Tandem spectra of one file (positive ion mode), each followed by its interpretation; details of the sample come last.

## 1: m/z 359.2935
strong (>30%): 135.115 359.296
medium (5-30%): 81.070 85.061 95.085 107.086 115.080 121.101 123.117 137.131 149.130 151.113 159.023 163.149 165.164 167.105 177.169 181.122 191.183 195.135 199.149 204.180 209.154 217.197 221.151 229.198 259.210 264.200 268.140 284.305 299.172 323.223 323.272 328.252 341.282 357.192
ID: Mass differences fit H2O to 341.282, CH5N to 328.252, 2 H2O to 323.272. Fragments with one fitting formula: 165.164 C12H21+, 123.117 C9H15+, 121.101 C9H13+, 107.086 C8H11+, 95.085 C7H11+, 81.070 C6H9+. No confident formula. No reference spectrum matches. Elutes at 484 s.

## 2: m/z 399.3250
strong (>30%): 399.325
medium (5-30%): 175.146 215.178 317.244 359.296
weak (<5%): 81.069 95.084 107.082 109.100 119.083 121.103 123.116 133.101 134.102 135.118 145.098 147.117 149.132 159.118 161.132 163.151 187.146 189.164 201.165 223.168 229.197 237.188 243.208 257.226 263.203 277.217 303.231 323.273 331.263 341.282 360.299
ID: The ion is C27H43O2+. A better scan would help confirm this. Elutes at 484 s.

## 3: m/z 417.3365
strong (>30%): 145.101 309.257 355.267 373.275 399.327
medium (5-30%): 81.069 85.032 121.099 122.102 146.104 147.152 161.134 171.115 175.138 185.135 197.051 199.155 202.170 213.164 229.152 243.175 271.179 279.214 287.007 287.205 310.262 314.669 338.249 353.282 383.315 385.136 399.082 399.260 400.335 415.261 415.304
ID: The ion is C27H45O3+. Elutes at 486 s.

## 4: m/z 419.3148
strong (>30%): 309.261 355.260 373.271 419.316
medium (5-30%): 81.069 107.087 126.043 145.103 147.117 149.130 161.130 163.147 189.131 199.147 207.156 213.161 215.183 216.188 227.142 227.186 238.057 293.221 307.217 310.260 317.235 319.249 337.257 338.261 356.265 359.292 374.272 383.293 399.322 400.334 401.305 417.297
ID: The ion is C26H43O4+. A better scan would help confirm this. Elutes at 487 s.

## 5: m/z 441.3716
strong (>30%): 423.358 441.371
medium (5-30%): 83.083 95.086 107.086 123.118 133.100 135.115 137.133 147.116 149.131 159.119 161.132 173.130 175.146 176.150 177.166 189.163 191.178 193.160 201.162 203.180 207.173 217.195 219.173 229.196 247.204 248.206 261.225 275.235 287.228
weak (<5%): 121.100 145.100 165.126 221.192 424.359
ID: The ion is C30H49O2+. Elutes at 488 s.

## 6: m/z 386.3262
strong (>30%): 117.054 [C5H9O3+] 146.081 [C6H12NO3+]
medium (5-30%): 81.070 [C6H9+] 91.051 96.088 97.103 126.969 130.049 [C5H8NO3+] 133.102 [C10H13+] 139.151 144.994 151.112 [C10H15O+] 154.943 203.181 212.158 218.012 239.247 246.127 252.271 263.107 266.280 284.304 287.171 295.132 308.934 320.674 333.720 338.110 340.291 377.052 383.690 383.763 384.271 384.393
weak (<5%): 335.014
ID: Best ion formula, uncertain: C22H44NO4+. (p = 0.82). Elutes at 488 s.

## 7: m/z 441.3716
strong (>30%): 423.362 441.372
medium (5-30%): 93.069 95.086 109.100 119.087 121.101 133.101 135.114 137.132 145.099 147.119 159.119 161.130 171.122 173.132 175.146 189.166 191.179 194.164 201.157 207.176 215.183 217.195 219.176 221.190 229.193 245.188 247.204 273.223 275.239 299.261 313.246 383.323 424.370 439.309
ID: The ion is C30H49O2+. Elutes at 489 s.

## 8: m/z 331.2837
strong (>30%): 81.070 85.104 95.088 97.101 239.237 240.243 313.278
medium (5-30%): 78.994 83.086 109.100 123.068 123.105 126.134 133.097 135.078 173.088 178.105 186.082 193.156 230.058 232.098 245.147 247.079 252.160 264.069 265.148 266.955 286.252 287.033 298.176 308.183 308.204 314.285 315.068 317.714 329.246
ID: The ion is C19H39O4+. Some main peaks are unassigned, so the spectrum may be mixed. Elutes at 489 s.

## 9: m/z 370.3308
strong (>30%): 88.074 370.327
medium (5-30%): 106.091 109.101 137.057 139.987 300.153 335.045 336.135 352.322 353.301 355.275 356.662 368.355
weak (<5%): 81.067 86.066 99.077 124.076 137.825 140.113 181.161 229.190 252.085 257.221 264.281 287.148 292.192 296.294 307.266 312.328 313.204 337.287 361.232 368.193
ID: Fragments with one fitting formula: 124.076 C7H10NO+, 109.101 C8H13+. No confident formula. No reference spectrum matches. Elutes at 491 s.

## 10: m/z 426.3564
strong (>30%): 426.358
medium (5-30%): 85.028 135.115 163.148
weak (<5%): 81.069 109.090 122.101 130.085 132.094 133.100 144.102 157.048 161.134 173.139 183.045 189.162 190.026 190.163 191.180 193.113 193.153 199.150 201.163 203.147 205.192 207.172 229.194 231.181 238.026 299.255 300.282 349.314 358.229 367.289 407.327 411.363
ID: Best ion formula, uncertain: C25H48NO4+. Elutes at 492 s.

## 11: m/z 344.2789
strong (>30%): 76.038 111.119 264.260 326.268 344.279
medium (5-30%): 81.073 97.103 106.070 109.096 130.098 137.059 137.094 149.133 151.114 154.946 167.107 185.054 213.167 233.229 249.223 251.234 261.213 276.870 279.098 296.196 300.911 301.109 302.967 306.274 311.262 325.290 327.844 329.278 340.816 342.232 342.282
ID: The ion is C19H38NO4+. Elutes at 492 s.

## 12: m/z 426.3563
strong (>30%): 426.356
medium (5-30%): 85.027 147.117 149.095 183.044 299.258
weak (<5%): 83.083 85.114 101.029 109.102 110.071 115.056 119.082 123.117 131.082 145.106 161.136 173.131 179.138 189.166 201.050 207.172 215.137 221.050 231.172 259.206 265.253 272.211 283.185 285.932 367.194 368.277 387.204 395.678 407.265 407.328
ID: Best ion formula, uncertain: C25H48NO4+. A better scan would help confirm this. Elutes at 493 s.

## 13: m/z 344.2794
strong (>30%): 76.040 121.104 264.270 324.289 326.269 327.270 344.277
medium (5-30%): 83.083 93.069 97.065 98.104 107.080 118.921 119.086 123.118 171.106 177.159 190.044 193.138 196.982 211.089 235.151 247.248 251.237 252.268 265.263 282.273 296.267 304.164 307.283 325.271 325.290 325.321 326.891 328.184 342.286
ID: The ion is C19H38NO4+. Elutes at 493 s.

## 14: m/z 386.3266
strong (>30%): 117.054 [C5H9O3+] 386.326 [C22H44NO4+ (precursor)]
medium (5-30%): 90.053 118.055 146.079 266.280 326.302
weak (<5%): 81.070 83.048 97.098 107.086 109.099 119.063 151.145 158.066 172.104 201.169 215.181 216.201 223.066 225.038 233.222 238.057 249.182 294.274 299.065 299.268 323.208 326.107 326.224 327.304 339.292 367.143 368.303 369.312 384.420
ID: Best ion formula, uncertain: C22H44NO4+. (p = 0.57). Elutes at 494 s.

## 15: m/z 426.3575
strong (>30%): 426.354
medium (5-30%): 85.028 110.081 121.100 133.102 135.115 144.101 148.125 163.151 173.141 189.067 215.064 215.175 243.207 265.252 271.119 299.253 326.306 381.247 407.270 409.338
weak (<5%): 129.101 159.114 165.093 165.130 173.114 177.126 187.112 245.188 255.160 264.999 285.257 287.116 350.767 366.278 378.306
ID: Best ion formula, uncertain: C25H48NO4+. Elutes at 494 s.

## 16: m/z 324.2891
strong (>30%): 264.269 [C18H34N+ (C2H4O2 lost)] 265.270
medium (5-30%): 95.085 [C7H11+] 252.268 [C17H34N+ (C3H4O2 lost)] 282.278 [C18H36NO+ (C2H2O lost)] 306.277 [C20H36NO+ (H2O lost)] 307.279
weak (<5%): 93.065 111.115 125.117 145.050 160.123 163.149 168.088 178.143 184.982 193.199 200.139 216.029 253.065 257.033 264.229 278.218 283.281 287.253 295.190 295.285 300.965 301.174 305.255 307.194 307.216 317.923
ID: The ion is C20H38NO2+. A better scan would help confirm this. (p = 0.95). Elutes at 495 s.

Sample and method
Organism: Mus musculus
Mass spectrometer: maXis
Health: autism spectrum disorder model
Dataset: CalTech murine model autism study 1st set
